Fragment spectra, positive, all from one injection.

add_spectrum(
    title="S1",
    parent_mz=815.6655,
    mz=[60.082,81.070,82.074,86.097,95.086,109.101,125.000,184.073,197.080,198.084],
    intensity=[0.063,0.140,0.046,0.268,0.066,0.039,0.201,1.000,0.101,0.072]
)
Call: Low-mass fragments fit 95.086 C7H11+, 86.097 C5H12N+, 81.070 C6H9+, 60.082 C3H10N+. The spectrum may be mixed. It comes off at 882 s. Collision energy 40.

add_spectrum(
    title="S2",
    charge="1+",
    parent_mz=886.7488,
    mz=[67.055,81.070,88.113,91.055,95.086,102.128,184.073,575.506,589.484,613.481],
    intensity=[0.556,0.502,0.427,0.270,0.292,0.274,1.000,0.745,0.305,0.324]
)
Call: Low-mass fragments fit 102.128 C6H16N+, 95.086 C7H11+, 91.055 C7H7+, 88.113 C5H14N+, 81.070 C6H9+, 67.055 C5H7+. Possible markers: 91.055 (benzyl or tropylium). It comes off at 885 s. Collision energy 40.

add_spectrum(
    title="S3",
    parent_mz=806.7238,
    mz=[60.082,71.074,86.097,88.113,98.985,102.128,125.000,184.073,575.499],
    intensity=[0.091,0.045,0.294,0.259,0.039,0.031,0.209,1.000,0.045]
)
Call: Low-mass fragments fit 88.113 C5H14N+, 86.097 C5H12N+, 60.082 C3H10N+. The spectrum may be mixed. It comes off at 885 s. Collision energy 40.

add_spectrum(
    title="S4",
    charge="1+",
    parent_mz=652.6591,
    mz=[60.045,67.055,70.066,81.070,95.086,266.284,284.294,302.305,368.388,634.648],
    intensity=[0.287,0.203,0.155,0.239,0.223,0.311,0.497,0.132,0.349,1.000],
    assignment=["C2H6NO+","C5H7+","C4H8N+","C6H9+","C7H11+","C18H36N+","C18H38NO+","C18H40NO2+","","C42H84NO2+ (H2O lost)"]
)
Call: Likely the lipid Cer 42:0;O2 (C42H85NO3, [M+H]+). It comes off at 890 s. Collision energy 40.

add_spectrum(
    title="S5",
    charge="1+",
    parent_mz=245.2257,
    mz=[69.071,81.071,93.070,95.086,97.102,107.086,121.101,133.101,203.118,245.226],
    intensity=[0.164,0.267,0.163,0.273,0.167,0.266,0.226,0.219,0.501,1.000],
    assignment=["C5H9+","C6H9+","C7H9+","C7H11+","C7H13+","C8H11+","C9H13+","C10H13+","","C18H29+ (precursor)"]
)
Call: Best ion formula, uncertain: C18H29+. It comes off at 891 s. Collision energy 40.

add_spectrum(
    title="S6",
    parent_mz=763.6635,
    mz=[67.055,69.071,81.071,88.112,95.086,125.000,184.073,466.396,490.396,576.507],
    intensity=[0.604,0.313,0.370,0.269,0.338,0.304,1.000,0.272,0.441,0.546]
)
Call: Low-mass fragments fit 95.086 C7H11+, 88.112 C5H14N+, 81.071 C6H9+, 69.071 C5H9+, 67.055 C5H7+. It comes off at 895 s. Collision energy 40.

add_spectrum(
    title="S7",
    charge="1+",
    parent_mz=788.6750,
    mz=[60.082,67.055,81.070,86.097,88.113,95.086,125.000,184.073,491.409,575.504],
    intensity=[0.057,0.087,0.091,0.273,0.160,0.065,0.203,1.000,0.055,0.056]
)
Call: Low-mass fragments fit 95.086 C7H11+, 88.113 C5H14N+, 86.097 C5H12N+, 81.070 C6H9+, 67.055 C5H7+, 60.082 C3H10N+. It comes off at 897 s. Collision energy 40.

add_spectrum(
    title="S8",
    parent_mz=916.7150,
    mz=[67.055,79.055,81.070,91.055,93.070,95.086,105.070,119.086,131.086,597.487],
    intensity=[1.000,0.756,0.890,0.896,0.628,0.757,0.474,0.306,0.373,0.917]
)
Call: Low-mass fragments fit 131.086 C10H11+, 119.086 C9H11+, 105.070 C8H9+, 95.086 C7H11+, 93.070 C7H9+, 91.055 C7H7+, 81.070 C6H9+, 79.055 C6H7+, 67.055 C5H7+. Possible markers: 91.055 (benzyl or tropylium). The spectrum may be mixed. It comes off at 899 s. Collision energy 40.

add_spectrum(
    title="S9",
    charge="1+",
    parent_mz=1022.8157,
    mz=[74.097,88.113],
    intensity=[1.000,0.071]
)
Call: Best ion formula, uncertain: C67H108NO6+. It comes off at 899 s. Collision energy 40.

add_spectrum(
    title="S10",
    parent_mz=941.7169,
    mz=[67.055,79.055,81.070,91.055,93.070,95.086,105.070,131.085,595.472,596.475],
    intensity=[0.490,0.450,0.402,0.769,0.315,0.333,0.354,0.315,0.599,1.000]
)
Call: Low-mass fragments fit 131.085 C10H11+, 105.070 C8H9+, 95.086 C7H11+, 93.070 C7H9+, 91.055 C7H7+, 81.070 C6H9+, 79.055 C6H7+, 67.055 C5H7+. Possible markers: 91.055 (benzyl or tropylium). The spectrum may be mixed. It comes off at 903 s. Collision energy 40.

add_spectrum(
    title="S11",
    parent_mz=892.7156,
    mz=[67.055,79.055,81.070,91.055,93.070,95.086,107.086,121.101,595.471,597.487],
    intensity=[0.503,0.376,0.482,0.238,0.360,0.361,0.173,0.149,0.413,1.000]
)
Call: Low-mass fragments fit 121.101 C9H13+, 107.086 C8H11+, 95.086 C7H11+, 93.070 C7H9+, 91.055 C7H7+, 81.070 C6H9+, 79.055 C6H7+, 67.055 C5H7+. Possible markers: 91.055 (benzyl or tropylium). The spectrum may be mixed. It comes off at 903 s. Collision energy 40.

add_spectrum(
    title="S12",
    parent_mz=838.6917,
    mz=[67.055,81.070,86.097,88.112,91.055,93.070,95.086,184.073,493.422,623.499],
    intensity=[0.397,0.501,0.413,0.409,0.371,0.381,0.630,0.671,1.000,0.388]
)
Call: Low-mass fragments fit 95.086 C7H11+, 93.070 C7H9+, 91.055 C7H7+, 88.112 C5H14N+, 86.097 C5H12N+, 81.070 C6H9+, 67.055 C5H7+. Possible markers: 91.055 (benzyl or tropylium). It comes off at 903 s. Collision energy 40.

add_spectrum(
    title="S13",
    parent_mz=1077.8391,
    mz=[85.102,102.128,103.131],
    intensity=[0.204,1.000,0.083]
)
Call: Low-mass fragments fit 102.128 C6H16N+, 85.102 C6H13+. The spectrum may be mixed. It comes off at 908 s. Collision energy 40.

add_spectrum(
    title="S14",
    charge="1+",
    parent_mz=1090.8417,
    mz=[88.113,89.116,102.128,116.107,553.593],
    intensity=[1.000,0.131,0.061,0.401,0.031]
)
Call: Low-mass fragments fit 102.128 C6H16N+, 88.113 C5H14N+. It comes off at 908 s. Collision energy 40.

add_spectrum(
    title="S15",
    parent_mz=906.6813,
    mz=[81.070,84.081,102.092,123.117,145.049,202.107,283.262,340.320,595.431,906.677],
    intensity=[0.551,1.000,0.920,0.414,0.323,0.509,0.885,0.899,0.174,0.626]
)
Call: Low-mass fragments fit 123.117 C9H15+, 84.081 C5H10N+, 81.070 C6H9+. Possible markers: 84.081 (lysine or pipecolate immonium). It comes off at 910 s. Collision energy 40.

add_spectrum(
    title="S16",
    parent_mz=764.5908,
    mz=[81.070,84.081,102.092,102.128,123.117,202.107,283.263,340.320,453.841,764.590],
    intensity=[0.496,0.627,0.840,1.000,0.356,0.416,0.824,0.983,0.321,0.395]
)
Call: Low-mass fragments fit 123.117 C9H15+, 102.128 C6H16N+, 84.081 C5H10N+, 81.070 C6H9+. Possible markers: 84.081 (lysine or pipecolate immonium). The spectrum may be mixed. It comes off at 912 s. Collision energy 40.

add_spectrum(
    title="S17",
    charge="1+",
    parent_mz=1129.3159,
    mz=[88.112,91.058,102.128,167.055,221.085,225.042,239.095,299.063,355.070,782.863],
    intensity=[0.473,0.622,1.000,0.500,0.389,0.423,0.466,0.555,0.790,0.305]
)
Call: Reads as siloxane background ion. A better scan would help confirm this. It comes off at 912 s. Collision energy 40.

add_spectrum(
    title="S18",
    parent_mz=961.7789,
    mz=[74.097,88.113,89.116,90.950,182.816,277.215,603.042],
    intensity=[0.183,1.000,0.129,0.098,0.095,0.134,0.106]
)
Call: Low-mass fragments fit 88.113 C5H14N+, 74.097 C4H12N+. The spectrum may be mixed. It comes off at 914 s. Collision energy 40.

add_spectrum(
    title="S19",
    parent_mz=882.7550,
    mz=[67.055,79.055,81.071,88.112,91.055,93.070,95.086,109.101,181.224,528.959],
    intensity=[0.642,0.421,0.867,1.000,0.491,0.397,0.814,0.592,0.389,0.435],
    assignment=["C5H7+","C6H7+","C6H9+","","C7H7+","C7H9+","C7H11+","C8H13+","",""]
)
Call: Best ion formula, uncertain: C56H100NO6+. It comes off at 914 s. Collision energy 40.

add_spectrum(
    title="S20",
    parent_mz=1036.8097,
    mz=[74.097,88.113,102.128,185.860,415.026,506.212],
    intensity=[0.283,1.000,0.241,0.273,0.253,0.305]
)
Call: Low-mass fragments fit 102.128 C6H16N+, 88.113 C5H14N+, 74.097 C4H12N+. The spectrum may be mixed. It comes off at 916 s. Collision energy 40.

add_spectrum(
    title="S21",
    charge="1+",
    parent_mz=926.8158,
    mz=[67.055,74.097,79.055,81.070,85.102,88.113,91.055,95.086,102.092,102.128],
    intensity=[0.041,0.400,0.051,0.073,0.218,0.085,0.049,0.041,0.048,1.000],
    assignment=["C5H7+","","C6H7+","C6H9+","C6H13+","","C7H7+","C7H11+","",""]
)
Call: Best ion formula, uncertain: C59H108NO6+. Likely class: Glycerolipids. It comes off at 917 s. Collision energy 40.

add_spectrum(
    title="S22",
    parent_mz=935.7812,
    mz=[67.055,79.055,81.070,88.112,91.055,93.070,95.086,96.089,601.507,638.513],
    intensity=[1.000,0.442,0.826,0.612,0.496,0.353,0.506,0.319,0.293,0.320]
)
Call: Low-mass fragments fit 95.086 C7H11+, 93.070 C7H9+, 91.055 C7H7+, 88.112 C5H14N+, 81.070 C6H9+, 79.055 C6H7+, 67.055 C5H7+. Possible markers: 91.055 (benzyl or tropylium). It comes off at 920 s. Collision energy 40.

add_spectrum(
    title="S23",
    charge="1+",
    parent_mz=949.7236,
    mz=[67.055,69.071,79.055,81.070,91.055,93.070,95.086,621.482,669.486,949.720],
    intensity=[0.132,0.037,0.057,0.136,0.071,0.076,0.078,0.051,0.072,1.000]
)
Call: Low-mass fragments fit 95.086 C7H11+, 93.070 C7H9+, 91.055 C7H7+, 81.070 C6H9+, 79.055 C6H7+, 69.071 C5H9+, 67.055 C5H7+. Possible markers: 91.055 (benzyl or tropylium). It comes off at 922 s. Collision energy 40.

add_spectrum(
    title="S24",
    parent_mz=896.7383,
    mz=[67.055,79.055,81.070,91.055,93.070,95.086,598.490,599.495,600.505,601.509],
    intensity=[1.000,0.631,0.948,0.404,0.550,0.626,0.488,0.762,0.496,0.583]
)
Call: Low-mass fragments fit 95.086 C7H11+, 93.070 C7H9+, 91.055 C7H7+, 81.070 C6H9+, 79.055 C6H7+, 67.055 C5H7+. Possible markers: 91.055 (benzyl or tropylium). The spectrum may be mixed. It comes off at 922 s. Collision energy 40.

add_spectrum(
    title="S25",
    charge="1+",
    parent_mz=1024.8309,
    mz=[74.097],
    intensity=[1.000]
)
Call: Best ion formula, uncertain: C67H110NO6+. It comes off at 924 s. Collision energy 40.

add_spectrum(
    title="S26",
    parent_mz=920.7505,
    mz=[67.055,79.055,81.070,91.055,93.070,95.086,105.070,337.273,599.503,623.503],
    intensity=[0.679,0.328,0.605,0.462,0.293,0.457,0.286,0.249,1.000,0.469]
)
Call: Low-mass fragments fit 105.070 C8H9+, 95.086 C7H11+, 93.070 C7H9+, 91.055 C7H7+, 81.070 C6H9+, 79.055 C6H7+, 67.055 C5H7+. Possible markers: 91.055 (benzyl or tropylium). The spectrum may be mixed. It comes off at 928 s. Collision energy 40.

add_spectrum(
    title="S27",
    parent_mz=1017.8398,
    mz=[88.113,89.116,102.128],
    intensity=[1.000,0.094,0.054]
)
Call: Low-mass fragments fit 102.128 C6H16N+, 88.113 C5H14N+. The spectrum may be mixed. It comes off at 931 s. Collision energy 40.

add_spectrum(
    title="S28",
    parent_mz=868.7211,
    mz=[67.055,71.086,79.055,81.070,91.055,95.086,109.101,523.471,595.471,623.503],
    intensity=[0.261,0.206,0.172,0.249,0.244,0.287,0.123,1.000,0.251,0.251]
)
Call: Low-mass fragments fit 109.101 C8H13+, 95.086 C7H11+, 91.055 C7H7+, 81.070 C6H9+, 79.055 C6H7+, 71.086 C5H11+, 67.055 C5H7+. Possible markers: 91.055 (benzyl or tropylium). The spectrum may be mixed. It comes off at 934 s. Collision energy 40.

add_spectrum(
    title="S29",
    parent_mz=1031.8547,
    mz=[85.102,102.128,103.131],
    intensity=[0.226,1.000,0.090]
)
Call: Low-mass fragments fit 102.128 C6H16N+, 85.102 C6H13+. The spectrum may be mixed. It comes off at 941 s. Collision energy 40.

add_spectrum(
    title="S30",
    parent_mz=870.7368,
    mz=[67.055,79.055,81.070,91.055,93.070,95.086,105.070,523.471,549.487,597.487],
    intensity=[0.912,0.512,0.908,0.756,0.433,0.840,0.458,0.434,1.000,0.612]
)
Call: Low-mass fragments fit 105.070 C8H9+, 95.086 C7H11+, 93.070 C7H9+, 91.055 C7H7+, 81.070 C6H9+, 79.055 C6H7+, 67.055 C5H7+. Possible markers: 91.055 (benzyl or tropylium). The spectrum may be mixed. It comes off at 942 s. Collision energy 40.

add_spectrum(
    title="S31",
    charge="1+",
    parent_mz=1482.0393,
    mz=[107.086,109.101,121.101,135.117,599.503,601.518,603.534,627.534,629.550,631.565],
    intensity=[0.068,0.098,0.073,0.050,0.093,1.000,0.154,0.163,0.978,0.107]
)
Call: Best ion formula, uncertain: C83H151O17P2+. Much of the strong signal is not assigned to this ion. It comes off at 942 s. Collision energy 40.

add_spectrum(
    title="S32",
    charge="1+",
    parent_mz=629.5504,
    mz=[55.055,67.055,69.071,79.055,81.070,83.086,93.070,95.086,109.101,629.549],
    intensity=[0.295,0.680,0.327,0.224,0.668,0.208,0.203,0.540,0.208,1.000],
    assignment=["C4H7+","C5H7+","C5H9+","C6H7+","C6H9+","C6H11+","C7H9+","C7H11+","C8H13+","C41H73O4+ (precursor)"]
)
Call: Best ion formula, uncertain: C41H73O4+. It comes off at 944 s. Collision energy 40.

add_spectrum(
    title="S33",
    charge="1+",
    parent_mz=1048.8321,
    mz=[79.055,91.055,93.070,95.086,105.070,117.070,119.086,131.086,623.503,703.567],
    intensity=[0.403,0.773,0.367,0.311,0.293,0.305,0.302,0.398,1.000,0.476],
    assignment=["C6H7+","C7H7+","C7H9+","C7H11+","C8H9+","C9H9+","C9H11+","C10H11+","C41H67O4+","C47H75O4+"]
)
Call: Best ion formula, uncertain: C69H110NO6+. It comes off at 949 s. Collision energy 40.

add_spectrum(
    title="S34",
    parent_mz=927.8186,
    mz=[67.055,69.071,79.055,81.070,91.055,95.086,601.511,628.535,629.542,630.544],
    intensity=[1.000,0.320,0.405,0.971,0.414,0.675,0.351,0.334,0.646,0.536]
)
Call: Best ion formula, uncertain: C59H108NO6+. The selected precursor is its M+1 isotope peak. It comes off at 950 s. Collision energy 40.

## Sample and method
Organism or sample type: Mus musculus
Mass spectrometer: Thermo Q Exactive Plus Orbitrap
Treatment: sham surgery (control)
Genotype: Fgf21 floxed control (wild type)
Time: 2 weeks post-surgery
Material: heart
Method: positive ion mode, reversed phase C18
Study: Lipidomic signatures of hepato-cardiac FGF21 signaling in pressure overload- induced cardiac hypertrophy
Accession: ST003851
